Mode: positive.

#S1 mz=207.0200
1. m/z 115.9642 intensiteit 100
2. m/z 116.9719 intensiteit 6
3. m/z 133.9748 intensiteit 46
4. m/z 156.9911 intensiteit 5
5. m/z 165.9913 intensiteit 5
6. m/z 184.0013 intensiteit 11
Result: Likely inorganic or metal-containing ion. A better scan would help confirm this. Elutes at 6.7 min.

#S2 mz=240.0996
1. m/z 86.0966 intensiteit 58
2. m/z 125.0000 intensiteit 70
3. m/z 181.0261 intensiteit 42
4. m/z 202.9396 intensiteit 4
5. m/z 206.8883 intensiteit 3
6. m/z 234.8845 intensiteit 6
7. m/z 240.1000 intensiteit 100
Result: Tentatively C[N+](C)(C)CCOP(=O)(O)OCCC=O or a related isomer (C8H19NO5P, [M]+). Likely class: Organic phosphoric acids and derivatives. Elutes at 6.7 min.
Peak formulas, by exact mass: 240.1000 C8H19NO5P+ (precursor); 181.0261 C5H10O5P+ loss of C3H9N; 125.0000 C2H6O4P+ loss of C6H13NO; 86.0966 C5H12N+ loss of C3H7O5P
Structure candidates, most likely first: Glycero-3-phosphocholine, C[N+](C)(C)CCOP(=O)([O-])OCC(O)CO as [M+H-H2O]+, p=0.30; C[N+](C)(C)CCOP(=O)(O)OCCC=O as [M]+, p=0.21; C[N+](C)(C)CCOP(=O)([O-])OCC1CO1 as [M+H]+, p=0.06; 2-oxopropyl 2-(trimethylazaniumyl)ethyl phosphate, CC(=O)COP(=O)([O-])OCC[N+](C)(C)C as [M]+, p=0.06; something else, p=0.37

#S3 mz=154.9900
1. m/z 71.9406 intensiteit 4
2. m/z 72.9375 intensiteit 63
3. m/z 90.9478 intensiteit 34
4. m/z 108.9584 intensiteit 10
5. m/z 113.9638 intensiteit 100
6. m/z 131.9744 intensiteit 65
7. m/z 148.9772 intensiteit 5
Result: Likely inorganic or metal-containing ion. Elutes at 6.7 min.

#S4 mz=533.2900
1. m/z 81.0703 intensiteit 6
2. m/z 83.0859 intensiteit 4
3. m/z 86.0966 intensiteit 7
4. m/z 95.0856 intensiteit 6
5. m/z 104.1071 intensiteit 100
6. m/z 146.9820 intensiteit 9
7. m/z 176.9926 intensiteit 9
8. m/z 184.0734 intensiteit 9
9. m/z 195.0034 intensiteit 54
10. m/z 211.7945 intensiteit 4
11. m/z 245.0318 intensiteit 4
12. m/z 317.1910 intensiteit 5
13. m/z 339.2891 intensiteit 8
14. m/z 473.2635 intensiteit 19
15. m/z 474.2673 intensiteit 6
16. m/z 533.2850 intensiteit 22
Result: Small ions: 104.1071 C5H14NO+, 95.0856 C7H11+, 86.0966 C5H12N+, 81.0703 C6H9+. Possible markers: 104.1071 (choline). No formula scored well. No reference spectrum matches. Elutes at 6.7 min.

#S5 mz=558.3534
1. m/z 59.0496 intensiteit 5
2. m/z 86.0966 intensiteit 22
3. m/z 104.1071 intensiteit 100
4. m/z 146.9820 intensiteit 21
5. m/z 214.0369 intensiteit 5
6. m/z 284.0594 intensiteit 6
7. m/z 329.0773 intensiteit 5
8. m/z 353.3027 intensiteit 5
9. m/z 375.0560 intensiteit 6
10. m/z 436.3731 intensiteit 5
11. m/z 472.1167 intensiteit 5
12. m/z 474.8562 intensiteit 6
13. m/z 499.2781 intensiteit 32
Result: A weak lead: LPC 19:1, C27H54NO7P, [M+Na]+. Elutes at 6.7 min.
Peak formulas, by exact mass: 499.2781 C24H45NaO7P+ loss of C3H9N; 353.3027 C20H42NaO3+; 146.9820 C2H5NaO4P+; 104.1071 C5H14NO+; 86.0966 C5H12N+; 59.0496 C3H7O+

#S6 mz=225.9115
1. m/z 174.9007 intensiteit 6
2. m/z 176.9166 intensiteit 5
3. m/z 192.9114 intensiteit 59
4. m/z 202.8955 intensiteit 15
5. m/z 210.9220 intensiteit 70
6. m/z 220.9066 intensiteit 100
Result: Likely inorganic or metal-containing ion. Elutes at 6.7 min.

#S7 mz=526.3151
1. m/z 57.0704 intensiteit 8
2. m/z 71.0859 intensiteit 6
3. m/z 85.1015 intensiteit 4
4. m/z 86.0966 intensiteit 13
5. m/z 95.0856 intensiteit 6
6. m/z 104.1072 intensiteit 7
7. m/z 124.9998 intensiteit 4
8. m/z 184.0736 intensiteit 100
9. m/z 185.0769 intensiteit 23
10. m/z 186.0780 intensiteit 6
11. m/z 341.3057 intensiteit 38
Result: A weak lead: LPS 18:0, C24H48NO9P, [M+H]+. Elutes at 6.6 min.
Peak formulas, by exact mass: 341.3057 C21H41O3+ loss of C3H8NO6P; 184.0736 C5H15NO4P+; 124.9998 C2H6O4P+; 104.1072 C5H14NO+; 95.0856 C7H11+; 86.0966 C5H12N+; 85.1015 C6H13+; 71.0859 C5H11+; 57.0704 C4H9+

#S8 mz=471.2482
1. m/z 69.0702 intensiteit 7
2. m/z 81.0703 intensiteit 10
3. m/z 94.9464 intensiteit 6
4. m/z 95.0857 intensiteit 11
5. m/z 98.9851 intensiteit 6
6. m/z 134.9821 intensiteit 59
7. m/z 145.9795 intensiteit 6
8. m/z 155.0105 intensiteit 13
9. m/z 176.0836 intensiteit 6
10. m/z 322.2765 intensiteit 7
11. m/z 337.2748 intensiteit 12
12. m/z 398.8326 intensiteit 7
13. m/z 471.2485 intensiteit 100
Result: Tentatively CCCCCC=CCC=CCCCCCCCC(=O)OCC(O)COP(=O)(O)OC or a related isomer (C22H41O7P, [M+Na]+). Elutes at 6.7 min.
Peak formulas, by exact mass: 471.2485 C22H41NaO7P+ (precursor); 337.2748 C21H37O3+ loss of CH4NaO4P; 134.9821 CH5NaO4P+; 95.0857 C7H11+; 81.0703 C6H9+; 69.0702 C5H9+
Structure candidates for C22H41O7P [M+Na]+, most likely first: CCCCCC=CCC=CCCCCCCCC(=O)OCC(O)COP(=O)(O)OC, p=0.50; CCCCCC=CCC=CCCCCCCCC(=O)OC(CO)COP(=O)(O)OC (in silico), p=0.05; something else, p=0.45

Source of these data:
Species: Mus musculus
Acquired on: Q Exactive
Study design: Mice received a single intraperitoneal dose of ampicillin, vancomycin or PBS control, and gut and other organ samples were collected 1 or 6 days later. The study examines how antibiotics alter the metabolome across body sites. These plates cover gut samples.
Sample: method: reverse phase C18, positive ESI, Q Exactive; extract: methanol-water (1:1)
Project: ABX 3D Mouse Plates 1-16
Tags: 3DMouse
